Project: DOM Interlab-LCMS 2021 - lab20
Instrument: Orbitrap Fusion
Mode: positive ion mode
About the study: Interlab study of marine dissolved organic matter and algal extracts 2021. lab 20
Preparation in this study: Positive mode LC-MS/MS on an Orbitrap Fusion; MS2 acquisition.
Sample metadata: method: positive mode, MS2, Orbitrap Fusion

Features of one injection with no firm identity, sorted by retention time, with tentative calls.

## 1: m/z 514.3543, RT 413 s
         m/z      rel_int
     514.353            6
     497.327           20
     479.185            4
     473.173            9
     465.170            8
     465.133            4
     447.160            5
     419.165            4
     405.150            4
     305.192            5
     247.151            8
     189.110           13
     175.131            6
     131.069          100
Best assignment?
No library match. No formula scored well. Precursor loses NH3 to 497.327. Low-mass fragments fit 131.069 C6H11O3+.

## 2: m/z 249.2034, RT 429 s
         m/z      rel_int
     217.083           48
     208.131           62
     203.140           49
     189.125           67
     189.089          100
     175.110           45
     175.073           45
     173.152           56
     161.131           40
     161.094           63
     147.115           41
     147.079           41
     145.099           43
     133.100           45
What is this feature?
Ion formula probably C13H29O4+. This spectrum alone may not be enough to confirm it. Much of the strong signal is not assigned to this ion.

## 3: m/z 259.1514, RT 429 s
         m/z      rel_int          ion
     241.119            3
     227.125            4 C12H19O4+ loss of CH4O
     213.110           20 C11H17O4+ loss of C2H6O
     199.109            4
     195.099           24 C11H15O3+ loss of C2H8O2
     185.115            3
     181.120            5 C11H17O2+ loss of C2H6O3
     177.089            8 C11H13O2+ loss of C2H10O3
     167.105          100 C10H15O2+ loss of C3H8O3
     149.094           24   C10H13O+
     139.110           20    C9H15O+
     133.100            5    C10H13+
     131.084            9    C10H11+
     121.100           13     C9H13+
What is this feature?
Tentatively dimethyl 4-oxoundecanedioate, COC(=O)CCCCCCC(=O)CCC(=O)OC or a related isomer (C13H22O5, [M+H]+). Estimated probability 0.50.
Candidates for C13H22O5 [M+H]+, with the chance of each: dimethyl 4-oxoundecanedioate, COC(=O)CCCCCCC(=O)CCC(=O)OC (14%); other (86%)

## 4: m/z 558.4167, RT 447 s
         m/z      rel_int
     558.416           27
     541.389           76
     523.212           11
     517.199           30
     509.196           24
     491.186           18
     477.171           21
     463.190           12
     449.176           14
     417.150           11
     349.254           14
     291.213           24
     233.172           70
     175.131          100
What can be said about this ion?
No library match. No formula scored well. Precursor loses NH3 to 541.389.

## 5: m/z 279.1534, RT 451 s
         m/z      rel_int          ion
     279.154          100 C14H24NaO4+ precursor
     261.145            4
     247.130           12
     229.120            5
     219.135            9 C14H19O2+ loss of H5NaO2
     219.099            6
     201.125            9 C14H17O+ loss of H7NaO3
     173.130            5    C13H17+
     173.094            5   C12H13O+
     163.074            7
     159.115            6    C12H15+
     159.078            5   C11H11O+
     149.022           20
     145.100            5    C11H13+
Best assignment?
Ion C14H24NaO4+, likely [M+Na]+ of C14H24O4; structure open. Another ion of the same compound would help confirm this. Estimated probability 0.88.

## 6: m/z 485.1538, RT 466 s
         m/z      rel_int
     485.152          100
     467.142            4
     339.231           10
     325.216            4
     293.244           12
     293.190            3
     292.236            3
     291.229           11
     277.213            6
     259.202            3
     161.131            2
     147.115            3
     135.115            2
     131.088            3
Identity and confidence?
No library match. No formula scored well. Precursor loses H2O to 467.142. Low-mass fragments fit 161.131 C12H17+, 147.115 C11H15+, 135.115 C10H15+.

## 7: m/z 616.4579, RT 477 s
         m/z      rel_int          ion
     616.457           47 C30H66NO11+ precursor
     599.430           45 C30H63O11+ loss of NH3
     575.242            5
     425.306            6  C21H45O8+
     367.264            4  C18H39O7+
     349.255            9
     309.224            6  C15H33O6+
     291.213           23  C15H31O5+
     288.287            5 C17H38NO2+
     251.182            5  C12H27O5+
     244.261           10  C15H34NO+
     233.172           56  C12H25O4+
     175.131          100   C9H19O3+
     158.115            3
Annotation?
Tentatively PPG (10), CC(O)COC(C)COC(C)COC(C)COC(C)COC(C)COC(C)COC(C)COC(C)COC(C)CO or a related isomer (C30H62O11, [M+NH4]+). Estimated probability 0.70.
Candidates for C30H62O11 [M+NH4]+, with the chance of each: PPG (10), CC(O)COC(C)COC(C)COC(C)COC(C)COC(C)COC(C)COC(C)COC(C)COC(C)CO (27%); other (73%)

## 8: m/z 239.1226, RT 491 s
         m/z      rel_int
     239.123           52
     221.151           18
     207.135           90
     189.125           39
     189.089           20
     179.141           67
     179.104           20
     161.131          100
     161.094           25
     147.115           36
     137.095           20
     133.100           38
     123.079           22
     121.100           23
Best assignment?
The ion is C11H20NaO4+. Another ion of the same compound would help confirm this.

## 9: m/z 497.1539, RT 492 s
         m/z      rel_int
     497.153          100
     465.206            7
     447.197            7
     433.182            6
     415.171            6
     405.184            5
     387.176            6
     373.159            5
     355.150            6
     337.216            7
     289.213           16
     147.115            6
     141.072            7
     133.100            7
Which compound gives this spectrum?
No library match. No formula scored well. Low-mass fragments fit 147.115 C11H15+, 133.100 C10H13+.

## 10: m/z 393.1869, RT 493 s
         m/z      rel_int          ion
     393.184          100 C21H29O7+ precursor
     376.255           94
     375.175           10 C21H27O6+ loss of H2O
     361.160           22 C20H25O6+ loss of CH4O
     343.150           13 C20H23O5+ loss of CH6O2
     333.165           15 C19H25O5+ loss of C2H4O2
     329.134           10 C19H21O5+ loss of C2H8O2
     315.155           15 C19H23O4+ loss of C2H6O3
     301.140           19 C18H21O4+ loss of C3H8O3
     287.124            9  C17H19O4+
     283.130           12  C18H19O3+
     273.145           11  C17H21O3+
     255.135           13  C17H19O2+
     241.119           11  C16H17O2+
What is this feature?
The ion is C21H29O7+. Estimated probability 0.95.

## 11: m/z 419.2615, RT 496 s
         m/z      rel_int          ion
     419.261           63 C22H35N4O4+ precursor
     401.191           10
     387.235           44 C21H31N4O3+ loss of CH4O
     387.176           15
     369.165            7
     359.181           10
     341.171           11
     327.155           12
     323.160            7
     299.161            9  C19H23O3+
     281.151            7  C19H21O2+
     275.122            9
     267.135            8
     137.044          100   C5H5N4O+
Identity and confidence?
Ion formula probably C22H35N4O4+. Estimated probability 0.64.

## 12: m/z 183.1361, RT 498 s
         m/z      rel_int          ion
     183.136           29 C11H19O2+ precursor
     168.091           20
     165.126           24 C11H17O+ loss of H2O
     165.089           17
     155.084           25
     154.988           37
     151.073           19
     147.115           32 C11H15+ loss of 2 H2O
     141.982          100
     137.131           88 C10H17+ loss of CH2O2
     137.094           23 C9H13O+ loss of C2H6O
     131.973           25
     123.115           16 C9H15+ loss of C2H4O2
     123.079           94 C8H11O+ loss of C3H8O
Annotation?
The ion is C11H19O2+. Estimated probability 1.00.

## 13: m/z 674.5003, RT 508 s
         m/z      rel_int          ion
     674.499           43 C33H72NO12+ precursor
     657.471           32 C33H69O12+ loss of NH3
     656.291            5
     407.296            5
     367.264            8  C18H39O7+
     349.255           11  C18H37O6+
     309.223            5  C15H33O6+
     291.213           23  C15H31O5+
     251.182            5  C12H27O5+
     233.172           71  C12H25O4+
     175.131          100   C9H19O3+
     173.115            5   C9H17O3+
     158.116            6  C8H16NO2+
     157.120            4   C9H17O2+
What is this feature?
Tentatively PPG (11), CC(O)COC(C)COC(C)COC(C)COC(C)COC(C)COC(C)COC(C)COC(C)COC(C)COC(C)CO or a related isomer (C33H68O12, [M+NH4]+). Estimated probability 0.59.
Candidates for C33H68O12 [M+NH4]+, with the chance of each: PPG (11), CC(O)COC(C)COC(C)COC(C)COC(C)COC(C)COC(C)COC(C)COC(C)COC(C)COC(C)CO (27%); other (73%)

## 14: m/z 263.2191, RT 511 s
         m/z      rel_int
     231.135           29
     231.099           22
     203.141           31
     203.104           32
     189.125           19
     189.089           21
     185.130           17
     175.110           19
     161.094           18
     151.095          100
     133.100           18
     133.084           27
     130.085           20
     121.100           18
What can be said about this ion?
Ion formula probably C14H31O4+.

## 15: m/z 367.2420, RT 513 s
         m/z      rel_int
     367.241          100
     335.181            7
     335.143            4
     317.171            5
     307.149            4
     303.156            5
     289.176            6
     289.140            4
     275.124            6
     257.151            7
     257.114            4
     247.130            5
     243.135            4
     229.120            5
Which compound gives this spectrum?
Ion formula probably C19H36NaO5+. Another ion of the same compound would help confirm this.

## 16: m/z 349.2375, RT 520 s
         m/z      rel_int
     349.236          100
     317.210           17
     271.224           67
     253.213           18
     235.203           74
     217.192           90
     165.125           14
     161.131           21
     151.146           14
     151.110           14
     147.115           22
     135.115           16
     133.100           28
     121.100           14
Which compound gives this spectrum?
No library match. Candidate ion formulas, none certain: C18H37O4S+ (93% of fragment height). If right, neutral C18H36O4S, [M+H]+. Assuming C18H37O4S+: fragment formulas: 317.210 C17H33O3S+, 271.224 C16H31O3+, 253.213 C16H29O2+, 235.203 C16H27O+, 217.192 C16H25+, 165.125 C11H17O+, 161.131 C12H17+, 151.146 C11H19+, 151.110 C10H15O+, 147.115 C11H15+, 135.115 C10H15+, 133.100 C10H13+, 121.100 C9H13+. Precursor loses CH4O to 317.210.

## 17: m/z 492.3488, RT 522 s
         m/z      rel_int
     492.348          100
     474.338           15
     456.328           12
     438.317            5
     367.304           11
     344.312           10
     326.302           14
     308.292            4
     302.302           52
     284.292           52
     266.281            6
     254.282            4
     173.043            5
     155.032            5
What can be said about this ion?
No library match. Candidate ion formulas, none certain: C25H50NO8+ (100% of fragment height); C26H54NO3S2+ (80% of fragment height). If right, neutral C25H49NO8, [M+H]+. Assuming C25H50NO8+: peaks explained: 474.338 C25H48NO7+, 456.328 C25H46NO6+, 438.317 C25H44NO5+, 344.312 C20H42NO3+, 326.302 C20H40NO2+, 308.292 C20H38NO+, 302.302 C18H40NO2+, 284.292 C18H38NO+, 266.281 C18H36N+, 254.282 C17H36N+, 173.043 C7H9O5+, 155.032 C7H7O4+. Precursor loses H2O to 474.338, 2 H2O to 456.328.

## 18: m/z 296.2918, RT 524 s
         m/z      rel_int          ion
     296.291           12 C19H38NO+ precursor
     278.216            3
     264.192            2
     264.164            3
     236.108            2
     219.135            2
     210.219          100 C14H28N+ loss of C5H10O
     204.107            2
     196.204           46   C13H26N+
     191.177            2
     184.204            4
     176.113            2
     135.115            2
     123.115            2
What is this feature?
Ion formula probably C19H38NO+. Estimated probability 0.89.

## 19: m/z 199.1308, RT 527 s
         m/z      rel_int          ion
     199.130            8 C11H19O3+ precursor
     171.115           10
     167.104            9 C10H15O2+ loss of CH4O
     163.146            8
     158.152           16
     157.099           14
     156.091            9
     149.094           21 C10H13O+ loss of CH6O2
     143.084           17
     139.110           75 C9H15O+ loss of C2H4O2
     139.074           16 C8H11O2+ loss of C3H8O
     131.084           17 C10H11+ loss of CH8O3
     125.095            9 C8H13O+ loss of C3H6O2
     121.100          100 C9H13+ loss of C2H6O3
Best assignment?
Ion C11H19O3+, likely [M+H]+ of C11H18O3; structure open. Estimated probability 0.86.

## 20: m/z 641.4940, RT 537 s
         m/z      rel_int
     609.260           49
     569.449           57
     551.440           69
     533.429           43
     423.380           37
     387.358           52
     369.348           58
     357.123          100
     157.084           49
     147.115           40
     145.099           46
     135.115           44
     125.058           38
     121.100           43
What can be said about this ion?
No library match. No formula scored well. Low-mass fragments fit 157.084 C8H13O3+, 147.115 C11H15+, 145.099 C11H13+, 135.115 C10H15+, 125.058 C7H9O2+, 121.100 C9H13+.

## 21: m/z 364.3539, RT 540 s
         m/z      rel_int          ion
     364.353          100 C24H46NO+ precursor
     346.202            1
     332.184            2
     332.151            1
     323.216            1
     323.179            1
     315.155            1
     314.176            1
     286.184            1
     272.169            1
     252.266            1   C17H34N+
     210.219           12   C14H28N+
     196.204           12   C13H26N+
     154.157            1   C10H20N+
What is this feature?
Ion formula probably C24H46NO+. Estimated probability 0.69.

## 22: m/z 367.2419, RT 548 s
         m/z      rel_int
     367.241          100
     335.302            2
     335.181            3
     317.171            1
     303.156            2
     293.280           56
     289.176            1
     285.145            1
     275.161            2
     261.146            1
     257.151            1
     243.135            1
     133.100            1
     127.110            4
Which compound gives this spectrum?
Ion formula probably C19H36NaO5+. Another ion of the same compound would help confirm this.

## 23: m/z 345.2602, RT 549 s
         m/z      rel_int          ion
     313.176           28
     313.140           20
     309.239           68 C19H33O3+ loss of 2 H2O
     295.223           45 C18H31O3+ loss of CH6O2
     285.181           26
     285.145           22
     277.213          100 C18H29O2+ loss of CH8O3
     259.203           20 C18H27O+ loss of CH10O4
     185.115           20  C10H17O3+
     165.125           23   C11H17O+
     149.094           20   C10H13O+
     147.115           29    C11H15+
     139.110           28    C9H15O+
     121.100           33     C9H13+
What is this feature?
Ion C19H37O5+, likely [M+H]+ of C19H36O5; structure open. Estimated probability 0.81.

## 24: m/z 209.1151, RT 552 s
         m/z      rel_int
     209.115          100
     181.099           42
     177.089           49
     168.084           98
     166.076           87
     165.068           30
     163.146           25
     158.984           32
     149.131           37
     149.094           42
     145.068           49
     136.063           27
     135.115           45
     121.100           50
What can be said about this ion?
The ion is C12H17O3+.

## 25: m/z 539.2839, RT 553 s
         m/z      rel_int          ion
     539.283          100 C25H47O10S+ precursor
     313.270           27  C19H37O3+
     265.034            3  C9H13O7S+
     257.244            5  C16H33O2+
     239.234           36   C16H31O+
     221.224            2    C16H29+
     209.009            3   C6H9O6S+
     190.998           15   C6H7O5S+
     172.988            3   C6H5O4S+
     151.004            2   C4H7O4S+
     137.131            2    C10H17+
     132.994            6   C4H5O3S+
     127.037            8    C6H7O3+
     123.115            3     C9H15+
Which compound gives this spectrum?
Ion formula probably C25H47O10S+. Another ion of the same compound would help confirm this. Estimated probability 0.83.

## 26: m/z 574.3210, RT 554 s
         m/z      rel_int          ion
     539.282            4
     465.246            2
     331.280           33  C19H39O4+
     313.270          100  C19H37O3+
     298.270            1
     257.244            5  C16H33O2+
     239.234           27   C16H31O+
     221.223            2
     190.998            2
     137.131            1
     123.115            2
Best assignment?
Tentatively the lipid SQMG 16:0 (C25H48O11S, [M+NH4]+). Estimated probability 0.52.

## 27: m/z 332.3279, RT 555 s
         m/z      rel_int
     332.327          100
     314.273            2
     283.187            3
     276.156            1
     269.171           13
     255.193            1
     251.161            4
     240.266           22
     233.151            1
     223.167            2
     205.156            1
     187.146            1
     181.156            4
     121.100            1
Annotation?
Likely Benzyl-dimethyl-tetradecylammonium, CCCCCCCCCCCCCC[N+](C)(C)Cc1ccccc1 or a close isomer (C23H42N, [M]+).

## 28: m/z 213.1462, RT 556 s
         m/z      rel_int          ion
     213.145           42 C12H21O3+ precursor
     185.130           14
     181.084           14
     177.162           13
     172.085           15
     171.114           24
     157.099           22
     153.125           31 C10H17O+ loss of C2H4O2
     153.089           17 C9H13O2+ loss of C3H8O
     143.084           13 C11H11+ loss of CH10O3
     135.115          100 C10H15+ loss of C2H6O3
     135.078           14 C9H11O+ loss of C3H10O2
     125.095           20 C8H13O+ loss of C4H8O2
     121.100           30 C9H13+ loss of C3H8O3
What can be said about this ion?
Ion C12H21O3+, likely [M+H]+ of C12H20O3; structure open. Estimated probability 0.85.

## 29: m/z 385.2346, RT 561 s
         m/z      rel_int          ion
     385.234          100 C19H38NaO4S+ precursor
     349.232            1
     335.216            1
     325.178            1
     321.236           48 C18H34NaO3+ loss of CH4OS
     321.201            1
     307.221            2
     303.192            4
     291.226           28 C17H32NaO2+ loss of C2H6O2S
     290.218            2
     275.197            2
     209.113            1
     145.100            1
     133.100            1
Annotation?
Ion formula probably C19H38NaO4S+. Estimated probability 0.73.
